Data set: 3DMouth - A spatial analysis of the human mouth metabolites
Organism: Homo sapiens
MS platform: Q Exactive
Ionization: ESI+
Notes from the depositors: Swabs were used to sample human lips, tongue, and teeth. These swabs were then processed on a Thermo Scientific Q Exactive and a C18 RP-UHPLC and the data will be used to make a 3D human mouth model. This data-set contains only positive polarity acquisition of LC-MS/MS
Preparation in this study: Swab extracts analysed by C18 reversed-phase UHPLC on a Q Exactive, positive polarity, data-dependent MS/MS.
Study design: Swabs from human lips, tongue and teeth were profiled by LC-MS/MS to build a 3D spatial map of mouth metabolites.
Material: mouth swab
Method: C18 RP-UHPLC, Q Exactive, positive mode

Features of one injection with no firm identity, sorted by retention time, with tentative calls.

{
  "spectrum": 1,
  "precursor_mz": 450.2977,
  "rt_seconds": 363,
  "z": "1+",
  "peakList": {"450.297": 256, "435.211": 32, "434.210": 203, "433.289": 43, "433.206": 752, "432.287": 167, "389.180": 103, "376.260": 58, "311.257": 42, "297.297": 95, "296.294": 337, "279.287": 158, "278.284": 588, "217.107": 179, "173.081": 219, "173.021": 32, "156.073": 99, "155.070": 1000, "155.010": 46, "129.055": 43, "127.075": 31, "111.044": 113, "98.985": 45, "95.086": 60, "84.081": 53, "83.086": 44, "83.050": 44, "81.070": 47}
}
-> Probably LPE O-17:2, C22H44NO6P, as [M+H]+. Confidence 0.77.
Fragment ions: 81.070 C6H9+; 83.050 C5H7O+; 83.086 C6H11+; 84.081 C5H10N+; 95.086 C7H11+; 98.985 H4O4P+; 111.044 C6H7O2+; 129.055 C6H9O3+; 155.010 C3H8O5P+; 278.284 C19H36N+; 296.294 C19H38NO+; 311.257 C19H35O3+; 376.260 C19H39NO4P+; 432.287 C22H43NO5P+; 450.297 C22H45NO6P+ precursor

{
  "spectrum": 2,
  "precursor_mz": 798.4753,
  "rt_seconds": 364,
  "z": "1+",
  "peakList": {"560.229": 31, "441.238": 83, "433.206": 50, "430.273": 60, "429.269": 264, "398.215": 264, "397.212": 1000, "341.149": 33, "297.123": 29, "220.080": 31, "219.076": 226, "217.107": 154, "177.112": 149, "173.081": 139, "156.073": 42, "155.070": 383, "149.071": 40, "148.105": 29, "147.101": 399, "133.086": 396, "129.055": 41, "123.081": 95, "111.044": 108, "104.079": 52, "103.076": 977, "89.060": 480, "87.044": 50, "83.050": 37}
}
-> Low-mass fragments fit 103.076 C5H11O2+, 89.060 C4H9O2+. Commonly read as 89.060 (polyethylene glycol unit), though other structures fit. No formula scored well. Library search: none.

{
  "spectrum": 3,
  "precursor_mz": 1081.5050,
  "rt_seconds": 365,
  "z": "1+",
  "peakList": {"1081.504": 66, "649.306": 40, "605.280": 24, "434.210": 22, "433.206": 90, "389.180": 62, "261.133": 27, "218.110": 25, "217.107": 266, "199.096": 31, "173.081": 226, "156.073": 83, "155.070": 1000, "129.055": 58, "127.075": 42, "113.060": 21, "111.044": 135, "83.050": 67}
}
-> Ion formula probably C50H81O25+. Confidence 0.56.
Fragment ions: 83.050 C5H7O+; 111.044 C6H7O2+; 127.075 C7H11O2+; 129.055 C6H9O3+; 173.081 C8H13O4+; 217.107 C10H17O5+; 389.180 C18H29O9+; 433.206 C20H33O10+; 649.306 C30H49O15+; 1081.504 C50H81O25+ precursor

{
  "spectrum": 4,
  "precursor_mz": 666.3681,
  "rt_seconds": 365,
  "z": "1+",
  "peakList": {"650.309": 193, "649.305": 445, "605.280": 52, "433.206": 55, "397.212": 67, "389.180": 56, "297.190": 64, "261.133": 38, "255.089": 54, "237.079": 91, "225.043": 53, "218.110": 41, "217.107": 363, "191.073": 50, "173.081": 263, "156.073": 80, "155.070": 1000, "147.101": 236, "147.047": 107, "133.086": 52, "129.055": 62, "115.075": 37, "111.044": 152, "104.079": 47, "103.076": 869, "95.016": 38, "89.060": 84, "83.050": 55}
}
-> Low-mass fragments fit 103.076 C5H11O2+, 89.060 C4H9O2+, 83.050 C5H7O+. No formula scored well. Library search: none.

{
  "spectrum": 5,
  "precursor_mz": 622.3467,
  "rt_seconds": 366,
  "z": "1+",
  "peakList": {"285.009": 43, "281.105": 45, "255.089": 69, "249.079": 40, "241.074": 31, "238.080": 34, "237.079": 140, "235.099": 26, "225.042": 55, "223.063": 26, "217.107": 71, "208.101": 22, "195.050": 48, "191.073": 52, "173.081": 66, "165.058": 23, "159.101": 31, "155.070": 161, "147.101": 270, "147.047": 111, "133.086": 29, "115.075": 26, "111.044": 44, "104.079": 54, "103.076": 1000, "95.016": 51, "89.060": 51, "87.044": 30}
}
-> Low-mass fragments fit 103.076 C5H11O2+, 89.060 C4H9O2+. No formula scored well. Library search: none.

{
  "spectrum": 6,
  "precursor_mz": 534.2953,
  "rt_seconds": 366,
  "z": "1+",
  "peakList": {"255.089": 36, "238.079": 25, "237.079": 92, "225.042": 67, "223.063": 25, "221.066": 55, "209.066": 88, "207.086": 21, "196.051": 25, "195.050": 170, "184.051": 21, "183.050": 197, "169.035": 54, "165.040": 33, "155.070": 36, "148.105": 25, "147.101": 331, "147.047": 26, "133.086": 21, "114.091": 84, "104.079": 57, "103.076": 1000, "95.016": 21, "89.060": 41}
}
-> Ion formula probably C22H48NO11S+. A better scan would help confirm this. Confidence 0.70.
Fragment ions: 89.060 C4H9O2+; 103.076 C5H11O2+; 147.101 C7H15O3+; 169.035 C4H9O7+; 183.050 C5H11O7+; 195.050 C6H11O7+; 209.066 C7H13O7+; 221.066 C8H13O7+

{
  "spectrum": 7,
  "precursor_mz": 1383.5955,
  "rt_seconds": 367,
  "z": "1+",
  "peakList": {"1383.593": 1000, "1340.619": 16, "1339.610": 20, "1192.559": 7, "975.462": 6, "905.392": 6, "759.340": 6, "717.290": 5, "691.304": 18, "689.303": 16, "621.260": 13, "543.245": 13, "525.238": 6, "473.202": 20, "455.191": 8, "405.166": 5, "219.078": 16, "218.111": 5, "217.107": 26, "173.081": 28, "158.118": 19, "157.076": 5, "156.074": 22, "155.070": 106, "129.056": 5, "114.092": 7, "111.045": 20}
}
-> Mass differences fit CO2 to 1339.610. Low-mass fragments fit 158.118 C8H16NO2+, 129.056 C6H9O3+, 114.092 C6H12NO+, 111.045 C6H7O2+. No formula scored well. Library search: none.

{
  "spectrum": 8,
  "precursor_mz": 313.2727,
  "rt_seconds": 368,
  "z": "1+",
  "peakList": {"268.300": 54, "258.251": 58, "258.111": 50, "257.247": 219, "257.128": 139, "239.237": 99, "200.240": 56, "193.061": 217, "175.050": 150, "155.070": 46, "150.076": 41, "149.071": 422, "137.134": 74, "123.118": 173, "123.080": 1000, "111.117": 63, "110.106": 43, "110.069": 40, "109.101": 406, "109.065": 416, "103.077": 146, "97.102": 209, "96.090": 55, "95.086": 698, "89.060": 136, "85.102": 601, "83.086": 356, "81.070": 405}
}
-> Formula candidates: C19H37O3+ (69% of fragment height). If C19H37O3+: main product ions: 257.247 C16H33O2+, 239.237 C16H31O+, 123.080 C8H11O+, 111.117 C8H15+, 109.101 C8H13+, 109.065 C7H9O+, 97.102 C7H13+, 95.086 C7H11+, 85.102 C6H13+, 83.086 C6H11+, 81.070 C6H9+. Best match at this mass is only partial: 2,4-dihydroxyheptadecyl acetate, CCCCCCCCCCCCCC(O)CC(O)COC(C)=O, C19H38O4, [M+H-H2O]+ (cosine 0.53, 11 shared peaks).

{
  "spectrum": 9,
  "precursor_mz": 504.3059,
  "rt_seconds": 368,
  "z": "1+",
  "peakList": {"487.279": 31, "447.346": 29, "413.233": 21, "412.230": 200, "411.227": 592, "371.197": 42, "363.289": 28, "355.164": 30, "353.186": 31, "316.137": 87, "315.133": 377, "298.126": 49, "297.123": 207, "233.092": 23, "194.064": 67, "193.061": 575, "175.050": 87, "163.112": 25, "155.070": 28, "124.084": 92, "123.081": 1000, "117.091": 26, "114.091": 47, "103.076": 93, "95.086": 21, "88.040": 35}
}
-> Ion C27H42N3O6+, likely [M+NH4]+ of C27H38N2O6; structure open. Confidence 0.88.
Fragment ions: 103.076 C5H11O2+; 114.091 C6H12NO+; 123.081 C8H11O+; 175.050 C9H7N2O2+; 193.061 C9H9N2O3+; 297.123 C14H19NO6+•; 315.133 C17H19N2O4+; 371.197 C21H27N2O4+; 411.227 C24H31N2O4+

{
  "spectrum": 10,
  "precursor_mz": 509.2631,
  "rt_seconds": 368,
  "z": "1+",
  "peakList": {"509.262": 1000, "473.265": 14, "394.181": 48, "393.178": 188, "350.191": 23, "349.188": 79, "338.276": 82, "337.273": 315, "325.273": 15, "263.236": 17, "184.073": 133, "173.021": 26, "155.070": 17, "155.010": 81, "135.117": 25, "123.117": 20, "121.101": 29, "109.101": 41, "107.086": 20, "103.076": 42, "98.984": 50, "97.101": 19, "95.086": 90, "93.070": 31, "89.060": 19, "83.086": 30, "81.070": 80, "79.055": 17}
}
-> Low-mass fragments fit 135.117 C10H15+, 123.117 C9H15+, 121.101 C9H13+, 109.101 C8H13+, 107.086 C8H11+, 103.076 C5H11O2+, 97.101 C7H13+, 95.086 C7H11+, 93.070 C7H9+, 89.060 C4H9O2+, 83.086 C6H11+, 81.070 C6H9+, 79.055 C6H7+. No formula scored well. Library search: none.

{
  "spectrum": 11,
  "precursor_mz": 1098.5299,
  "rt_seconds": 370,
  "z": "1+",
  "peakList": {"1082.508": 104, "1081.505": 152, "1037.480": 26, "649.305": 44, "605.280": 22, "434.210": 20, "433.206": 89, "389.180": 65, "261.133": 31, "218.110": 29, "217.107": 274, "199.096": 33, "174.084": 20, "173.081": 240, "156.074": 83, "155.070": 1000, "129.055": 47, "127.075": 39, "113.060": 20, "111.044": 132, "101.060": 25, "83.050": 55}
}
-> Ion C50H84NO25+, likely [M+NH4]+ of C50H80O25; structure open. Confidence 0.75.
Fragment ions: 83.050 C5H7O+; 111.044 C6H7O2+; 129.055 C6H9O3+; 173.081 C8H13O4+; 217.107 C10H17O5+; 389.180 C18H29O9+; 433.206 C20H33O10+; 649.305 C30H49O15+; 1081.505 C50H81O25+; 1082.508 C49H80NO25+

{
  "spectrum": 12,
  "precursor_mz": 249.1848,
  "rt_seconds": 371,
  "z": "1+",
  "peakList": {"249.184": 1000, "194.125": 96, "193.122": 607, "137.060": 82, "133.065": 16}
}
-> Likely 3',5'-Bis(tert-butyl)-4'-hydroxyacetophenone, CC(=O)c1cc(C(C)(C)C)c(O)c(C(C)(C)C)c1 (C16H24O2, [M+H]+). Confidence 0.86.
Ranked candidates for C16H24O2 [M+H]+: 0.86 3',5'-Bis(tert-butyl)-4'-hydroxyacetophenone, CC(=O)c1cc(C(C)(C)C)c(O)c(C(C)(C)C)c1; 0.04 1-(3,5-dibutyl-4-hydroxyphenyl)ethanone, CCCCc1cc(C(C)=O)cc(CCCC)c1O; 0.10 none of these
Fragment ions: 137.060 C8H9O2+; 193.122 C12H17O2+; 249.184 C16H25O2+ precursor

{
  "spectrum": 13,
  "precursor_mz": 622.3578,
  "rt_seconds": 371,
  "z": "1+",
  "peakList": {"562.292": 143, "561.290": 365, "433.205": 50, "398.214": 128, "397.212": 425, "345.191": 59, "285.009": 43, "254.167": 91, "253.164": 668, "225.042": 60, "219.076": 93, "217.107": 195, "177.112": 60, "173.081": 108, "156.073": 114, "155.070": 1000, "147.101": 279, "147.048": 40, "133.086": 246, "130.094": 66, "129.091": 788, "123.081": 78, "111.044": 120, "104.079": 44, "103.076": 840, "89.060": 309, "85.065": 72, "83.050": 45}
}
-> Low-mass fragments fit 103.076 C5H11O2+, 89.060 C4H9O2+, 85.065 C5H9O+. Commonly read as 89.060 (polyethylene glycol unit), though other structures fit. No formula scored well. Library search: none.

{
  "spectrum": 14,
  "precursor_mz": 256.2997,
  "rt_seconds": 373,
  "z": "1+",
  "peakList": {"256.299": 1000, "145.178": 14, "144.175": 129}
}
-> The ion is C17H38N+. Class: Organonitrogen compounds. Confidence 1.00.
Fragment ions: 144.175 C9H22N+; 256.299 C17H38N+ precursor

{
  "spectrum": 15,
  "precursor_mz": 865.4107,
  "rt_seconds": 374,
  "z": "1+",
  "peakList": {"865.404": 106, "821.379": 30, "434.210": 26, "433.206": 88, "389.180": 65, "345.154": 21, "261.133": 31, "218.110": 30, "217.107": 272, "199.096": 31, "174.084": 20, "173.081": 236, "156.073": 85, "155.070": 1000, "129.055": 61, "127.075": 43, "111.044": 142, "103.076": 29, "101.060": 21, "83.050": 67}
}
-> Ion C40H65O20+, likely [M+H]+ of C40H64O20; structure open. Confidence 0.81.
Ranked candidates for C40H64O20 [M+H]+: 0.20 O=C1CCCCC(=O)OCCOCCOC(=O)CCCCC(=O)OCCOCCOC(=O)CCCCC(=O)OCCOCCOC(=O)CCCCC(=O)OCCOCCO1 (in silico); 0.80 none of these
Fragment ions: 83.050 C5H7O+; 111.044 C6H7O2+; 127.075 C7H11O2+; 129.055 C6H9O3+; 173.081 C8H13O4+; 217.107 C10H17O5+; 389.180 C18H29O9+; 433.206 C20H33O10+; 865.404 C40H65O20+ precursor

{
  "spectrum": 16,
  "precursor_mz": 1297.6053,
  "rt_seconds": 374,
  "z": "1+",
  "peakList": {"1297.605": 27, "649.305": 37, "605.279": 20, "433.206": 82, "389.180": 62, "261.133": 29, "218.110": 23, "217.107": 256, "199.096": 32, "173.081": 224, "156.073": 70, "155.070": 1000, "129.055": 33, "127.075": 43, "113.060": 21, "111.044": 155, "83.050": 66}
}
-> Ion formula probably C60H97O30+. Confidence 0.66.
Fragment ions: 83.050 C5H7O+; 111.044 C6H7O2+; 127.075 C7H11O2+; 173.081 C8H13O4+; 217.107 C10H17O5+; 389.180 C18H29O9+; 433.206 C20H33O10+; 1297.605 C60H97O30+ precursor

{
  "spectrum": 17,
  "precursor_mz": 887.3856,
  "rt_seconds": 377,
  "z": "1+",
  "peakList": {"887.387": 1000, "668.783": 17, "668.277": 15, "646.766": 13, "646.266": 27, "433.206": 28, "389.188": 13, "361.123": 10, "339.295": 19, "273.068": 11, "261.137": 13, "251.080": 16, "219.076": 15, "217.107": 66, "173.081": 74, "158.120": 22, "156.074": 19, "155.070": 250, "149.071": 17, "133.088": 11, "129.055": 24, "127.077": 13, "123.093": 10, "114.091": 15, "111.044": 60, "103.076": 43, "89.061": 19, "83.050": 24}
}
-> Ion C40H64NaO20+, likely [M+Na]+ of C40H64O20; structure open. Another ion of the same compound would help confirm this. Confidence 0.82.
Fragment ions: 83.050 C5H7O+; 103.076 C5H11O2+; 111.044 C6H7O2+; 129.055 C6H9O3+; 173.081 C8H13O4+; 217.107 C10H17O5+; 887.387 C40H64NaO20+ precursor

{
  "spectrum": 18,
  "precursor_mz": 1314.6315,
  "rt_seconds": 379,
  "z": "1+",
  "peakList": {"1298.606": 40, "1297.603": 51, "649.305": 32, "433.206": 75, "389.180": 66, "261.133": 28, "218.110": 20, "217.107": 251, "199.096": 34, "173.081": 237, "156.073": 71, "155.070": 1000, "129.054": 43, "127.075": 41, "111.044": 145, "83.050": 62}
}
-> Ion C60H100NO30+, likely [2M+NH4]+ of C30H48O15; structure open. Class: Carboxylic acids and derivatives. Another ion of the same compound would help confirm this. Confidence 0.88.
Fragment ions: 83.050 C5H7O+; 111.044 C6H7O2+; 127.075 C7H11O2+; 129.054 C6H9O3+; 173.081 C8H13O4+; 217.107 C10H17O5+; 389.180 C18H29O9+; 433.206 C20H33O10+; 1297.603 C60H97O30+; 1298.606 C59H96NO30+

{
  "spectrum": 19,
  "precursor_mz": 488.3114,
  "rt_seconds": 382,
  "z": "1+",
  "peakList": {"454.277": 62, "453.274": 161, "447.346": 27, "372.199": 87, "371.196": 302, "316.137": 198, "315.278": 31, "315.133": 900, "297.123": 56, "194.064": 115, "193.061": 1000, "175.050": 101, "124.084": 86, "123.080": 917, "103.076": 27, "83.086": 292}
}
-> Ion C27H42N3O5+, likely [M+NH4]+ of C27H38N2O5; structure open. Confidence 0.89.
Fragment ions: 83.086 C6H11+; 123.080 C8H11O+; 175.050 C9H7N2O2+; 193.061 C9H9N2O3+; 315.133 C17H19N2O4+; 371.196 C21H27N2O4+; 453.274 C27H37N2O4+
